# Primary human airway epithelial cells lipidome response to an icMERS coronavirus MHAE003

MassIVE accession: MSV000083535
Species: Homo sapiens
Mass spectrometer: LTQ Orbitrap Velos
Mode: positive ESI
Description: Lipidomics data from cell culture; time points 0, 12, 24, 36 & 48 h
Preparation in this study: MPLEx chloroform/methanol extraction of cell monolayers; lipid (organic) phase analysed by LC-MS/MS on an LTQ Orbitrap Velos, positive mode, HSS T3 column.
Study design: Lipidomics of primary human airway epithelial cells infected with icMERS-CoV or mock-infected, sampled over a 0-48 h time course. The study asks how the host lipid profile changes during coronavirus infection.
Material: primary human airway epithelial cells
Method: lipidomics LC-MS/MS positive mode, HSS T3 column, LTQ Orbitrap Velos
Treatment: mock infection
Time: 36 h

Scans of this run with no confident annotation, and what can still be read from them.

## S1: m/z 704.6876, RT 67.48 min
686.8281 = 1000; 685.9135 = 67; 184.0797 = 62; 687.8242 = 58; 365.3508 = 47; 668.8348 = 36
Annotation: Best ion formula, uncertain: C46H90NO3+. Another ion of the same compound would help confirm this. Some main peaks are unassigned, so the spectrum may be mixed.

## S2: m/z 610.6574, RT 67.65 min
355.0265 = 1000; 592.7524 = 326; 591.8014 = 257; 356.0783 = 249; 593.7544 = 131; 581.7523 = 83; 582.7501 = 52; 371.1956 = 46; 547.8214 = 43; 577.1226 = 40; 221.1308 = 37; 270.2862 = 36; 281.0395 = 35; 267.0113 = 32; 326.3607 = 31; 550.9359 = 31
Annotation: Reads as siloxane background ion. This scan alone may not settle the call.

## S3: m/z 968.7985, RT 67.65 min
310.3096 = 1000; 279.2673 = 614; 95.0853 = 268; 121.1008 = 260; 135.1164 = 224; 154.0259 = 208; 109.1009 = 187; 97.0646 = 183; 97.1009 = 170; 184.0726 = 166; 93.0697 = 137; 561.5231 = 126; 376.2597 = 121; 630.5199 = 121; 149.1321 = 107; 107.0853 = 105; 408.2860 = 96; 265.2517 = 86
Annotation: Likely formula C57H110NO8P ([M+H]+, ion C57H111NO8P+).
Annotated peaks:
- 93.0697 C7H9+
- 95.0853 C7H11+
- 97.0646 C6H9O+
- 97.1009 C7H13+
- 107.0853 C8H11+
- 109.1009 C8H13+
- 121.1008 C9H13+
- 135.1164 C10H15+
- 149.1321 C11H17+
- 154.0259 C3H9NO4P+
- 184.0726 C5H15NO4P+
- 265.2517 C18H33O+
- 279.2673 C19H35O+
- 310.3096 C20H40NO+
- 561.5231 C37H69O3+
- 630.5199 C36H73NO5P+
Ranked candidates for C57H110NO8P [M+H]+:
- CCCCCCCCC=CCCCCCCCC(=O)OC(COC=CCCCCCCCCCCCCCC)COP(=O)(O)OCCNC(=O)CCCCCCCCCCCCCCCCC (10%)
- not listed (90%)

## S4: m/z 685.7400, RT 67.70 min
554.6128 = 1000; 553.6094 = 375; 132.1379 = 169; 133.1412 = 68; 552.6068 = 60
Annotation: Reads as inorganic or metal-containing ion. This scan alone may not settle the call.

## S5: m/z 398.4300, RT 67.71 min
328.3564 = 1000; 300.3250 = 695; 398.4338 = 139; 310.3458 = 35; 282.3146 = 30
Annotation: Best ion formula, uncertain: C26H56NO+.
Annotated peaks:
- 300.3250 C19H42NO+
- 328.3564 C21H46NO+
- 398.4338 C26H56NO+ (precursor)

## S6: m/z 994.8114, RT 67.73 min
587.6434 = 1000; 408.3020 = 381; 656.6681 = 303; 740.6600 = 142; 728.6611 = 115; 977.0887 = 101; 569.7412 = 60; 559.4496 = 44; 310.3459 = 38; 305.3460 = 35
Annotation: Likely formula C59H112NO8P ([M+H]+, ion C59H113NO8P+). This scan alone may not settle the call.
Annotated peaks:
- 587.6434 C42H83+
- 656.6681 C45H86NO+
- 728.6611 C44H91NO4P+
Ranked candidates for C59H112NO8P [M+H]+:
- CCCCCCC=CCCCCCCCCCC(=O)OC(COC=CCCCCCCC=CCCCCCCCC)COP(=O)(O)OCCNC(=O)CCCCCCCCCCCCCCCCC (23%)
- not listed (77%)

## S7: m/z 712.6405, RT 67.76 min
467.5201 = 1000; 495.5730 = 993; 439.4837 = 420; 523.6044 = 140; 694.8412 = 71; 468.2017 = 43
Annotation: Likely formula C43H82O6 ([M+NH4]+, ion C43H86NO6+). Likely class: Glycerolipids. This scan alone may not settle the call.
Annotated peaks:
- 439.4837 C30H63O+
- 467.5201 C32H67O+

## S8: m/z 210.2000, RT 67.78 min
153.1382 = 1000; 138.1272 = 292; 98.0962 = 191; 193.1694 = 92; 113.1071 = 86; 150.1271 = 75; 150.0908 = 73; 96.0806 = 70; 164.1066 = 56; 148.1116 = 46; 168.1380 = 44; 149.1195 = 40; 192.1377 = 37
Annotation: No confident match or formula.

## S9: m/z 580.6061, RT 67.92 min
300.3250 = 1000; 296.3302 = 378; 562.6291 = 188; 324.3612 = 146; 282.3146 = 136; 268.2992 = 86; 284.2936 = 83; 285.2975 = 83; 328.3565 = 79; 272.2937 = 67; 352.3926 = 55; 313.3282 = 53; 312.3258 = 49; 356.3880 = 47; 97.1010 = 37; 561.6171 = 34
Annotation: Reads as inorganic or metal-containing ion. This scan alone may not settle the call.

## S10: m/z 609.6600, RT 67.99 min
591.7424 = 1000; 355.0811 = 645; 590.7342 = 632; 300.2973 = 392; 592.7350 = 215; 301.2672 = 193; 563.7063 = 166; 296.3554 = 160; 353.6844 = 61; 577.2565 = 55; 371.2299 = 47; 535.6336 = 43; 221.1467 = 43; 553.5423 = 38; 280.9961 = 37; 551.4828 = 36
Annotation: Reads as inorganic or metal-containing ion. This scan alone may not settle the call.

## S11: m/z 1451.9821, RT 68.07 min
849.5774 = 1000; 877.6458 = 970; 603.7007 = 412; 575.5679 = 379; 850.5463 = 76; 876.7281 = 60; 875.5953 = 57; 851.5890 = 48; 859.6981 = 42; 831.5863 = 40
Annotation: Best ion formula, uncertain: C79H146NaO17P2+. This scan alone may not settle the call. Some main peaks are unassigned, so the spectrum may be mixed.

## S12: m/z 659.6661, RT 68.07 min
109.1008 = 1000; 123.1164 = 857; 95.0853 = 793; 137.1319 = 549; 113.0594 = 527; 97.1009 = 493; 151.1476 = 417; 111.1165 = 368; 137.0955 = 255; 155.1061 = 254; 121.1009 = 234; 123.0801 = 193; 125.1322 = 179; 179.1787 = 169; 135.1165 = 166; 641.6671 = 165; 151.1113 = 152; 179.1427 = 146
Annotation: Ranked ion formulas (unconfirmed): C45H87O2+ 0.71. Under C45H87O2+: main product ions: 179.1787 C13H23+, 179.1427 C12H19O+, 155.1061 C9H15O2+, 151.1476 C11H19+, 151.1113 C10H15O+, 137.1319 C10H17+, 137.0955 C9H13O+, 135.1165 C10H15+, 125.1322 C9H17+, 123.1164 C9H15+, 123.0801 C8H11O+, 121.1009 C9H13+, 113.0594 C6H9O2+, 111.1165 C8H15+, 109.1008 C8H13+, 97.1009 C7H13+, 95.0853 C7H11+.

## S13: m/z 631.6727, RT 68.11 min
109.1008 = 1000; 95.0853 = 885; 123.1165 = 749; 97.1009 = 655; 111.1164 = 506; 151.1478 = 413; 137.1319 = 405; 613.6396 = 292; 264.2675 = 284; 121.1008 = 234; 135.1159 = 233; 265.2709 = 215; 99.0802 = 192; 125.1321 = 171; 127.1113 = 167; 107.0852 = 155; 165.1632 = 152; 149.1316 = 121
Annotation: Low-mass fragments fit 165.1632 C12H21+, 151.1478 C11H19+, 149.1316 C11H17+, 137.1319 C10H17+, 135.1159 C10H15+, 125.1321 C9H17+, 123.1165 C9H15+, 121.1008 C9H13+, 111.1164 C8H15+, 109.1008 C8H13+, 107.0852 C8H11+, 97.1009 C7H13+, 95.0853 C7H11+. Ranked ion formulas (unconfirmed): C44H87O+ 0.27.

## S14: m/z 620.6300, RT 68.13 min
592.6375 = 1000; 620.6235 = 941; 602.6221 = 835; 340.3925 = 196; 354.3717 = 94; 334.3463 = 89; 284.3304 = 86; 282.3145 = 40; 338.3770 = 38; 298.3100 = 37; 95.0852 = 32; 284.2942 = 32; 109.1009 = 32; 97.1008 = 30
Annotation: Reads as inorganic or metal-containing ion. This scan alone may not settle the call.

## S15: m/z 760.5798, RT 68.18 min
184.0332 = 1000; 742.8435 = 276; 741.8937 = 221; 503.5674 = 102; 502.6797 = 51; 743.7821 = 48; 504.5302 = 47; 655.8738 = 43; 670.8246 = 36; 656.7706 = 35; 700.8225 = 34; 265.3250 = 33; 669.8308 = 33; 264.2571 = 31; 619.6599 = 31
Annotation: Best ion formula, uncertain: C42H83NO8P+. This scan alone may not settle the call.

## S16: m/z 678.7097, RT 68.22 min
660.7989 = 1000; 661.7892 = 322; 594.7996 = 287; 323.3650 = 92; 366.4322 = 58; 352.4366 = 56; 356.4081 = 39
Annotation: Reads as inorganic or metal-containing ion. This scan alone may not settle the call.

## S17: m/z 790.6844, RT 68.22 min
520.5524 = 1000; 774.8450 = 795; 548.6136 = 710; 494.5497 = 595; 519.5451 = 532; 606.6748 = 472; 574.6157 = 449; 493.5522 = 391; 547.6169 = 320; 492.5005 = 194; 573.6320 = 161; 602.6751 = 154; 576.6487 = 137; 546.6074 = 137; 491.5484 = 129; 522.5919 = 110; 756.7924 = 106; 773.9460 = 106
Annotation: Ion formula C49H92NO6+; adduct and structure open. This scan alone may not settle the call.

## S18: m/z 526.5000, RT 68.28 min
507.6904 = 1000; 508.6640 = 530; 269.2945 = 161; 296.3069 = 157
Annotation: Reads as inorganic or metal-containing ion. This scan alone may not settle the call.

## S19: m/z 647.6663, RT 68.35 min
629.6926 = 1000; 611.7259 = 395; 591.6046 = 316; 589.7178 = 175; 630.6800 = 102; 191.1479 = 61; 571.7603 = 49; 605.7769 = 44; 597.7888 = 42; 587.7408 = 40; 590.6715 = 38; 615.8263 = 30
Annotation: Best ion formula, uncertain: C44H87O2+. This scan alone may not settle the call.

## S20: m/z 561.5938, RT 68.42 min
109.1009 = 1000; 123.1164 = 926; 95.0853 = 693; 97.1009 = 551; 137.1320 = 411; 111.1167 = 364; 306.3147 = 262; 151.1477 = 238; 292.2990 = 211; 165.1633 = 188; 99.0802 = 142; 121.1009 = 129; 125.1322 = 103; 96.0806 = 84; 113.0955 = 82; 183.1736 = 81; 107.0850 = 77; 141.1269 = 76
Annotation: Low-mass fragments fit 165.1633 C12H21+, 151.1477 C11H19+, 137.1320 C10H17+, 125.1322 C9H17+, 123.1164 C9H15+, 121.1009 C9H13+, 111.1167 C8H15+, 109.1009 C8H13+, 107.0850 C8H11+, 97.1009 C7H13+, 96.0806 C6H10N+, 95.0853 C7H11+. Ranked ion formulas (unconfirmed): C39H77O+ 0.32.

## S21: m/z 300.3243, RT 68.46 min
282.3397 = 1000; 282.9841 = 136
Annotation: Best ion formula, uncertain: C19H42NO+. Some main peaks are unassigned, so the spectrum may be mixed.

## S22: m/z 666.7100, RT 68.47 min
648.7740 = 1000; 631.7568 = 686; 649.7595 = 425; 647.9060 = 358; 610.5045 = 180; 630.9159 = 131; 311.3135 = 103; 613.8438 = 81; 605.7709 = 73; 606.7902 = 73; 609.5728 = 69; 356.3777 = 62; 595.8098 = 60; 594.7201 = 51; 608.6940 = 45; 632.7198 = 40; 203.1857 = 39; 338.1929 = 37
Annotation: Best ion formula, uncertain: C44H92NO2+. This scan alone may not settle the call.

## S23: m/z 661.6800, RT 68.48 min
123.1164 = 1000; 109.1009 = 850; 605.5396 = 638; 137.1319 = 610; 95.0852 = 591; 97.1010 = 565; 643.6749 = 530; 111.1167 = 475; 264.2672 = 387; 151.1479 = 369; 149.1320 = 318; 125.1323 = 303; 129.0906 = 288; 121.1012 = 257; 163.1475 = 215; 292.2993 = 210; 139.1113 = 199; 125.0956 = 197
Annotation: Low-mass fragments fit 163.1475 C12H19+, 151.1479 C11H19+, 149.1320 C11H17+, 137.1319 C10H17+, 125.1323 C9H17+, 123.1164 C9H15+, 121.1012 C9H13+, 111.1167 C8H15+, 109.1009 C8H13+, 97.1010 C7H13+, 95.0852 C7H11+.

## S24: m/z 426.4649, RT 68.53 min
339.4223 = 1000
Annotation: Best ion formula, uncertain: C28H60NO+. Some main peaks are unassigned, so the spectrum may be mixed.

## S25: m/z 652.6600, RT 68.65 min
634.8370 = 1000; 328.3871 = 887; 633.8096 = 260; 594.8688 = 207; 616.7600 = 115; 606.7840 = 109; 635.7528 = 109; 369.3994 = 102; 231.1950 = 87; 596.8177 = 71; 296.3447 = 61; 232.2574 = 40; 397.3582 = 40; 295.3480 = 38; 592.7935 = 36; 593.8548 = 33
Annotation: Ion formula C42H86NO3+; adduct and structure open. This scan alone may not settle the call.
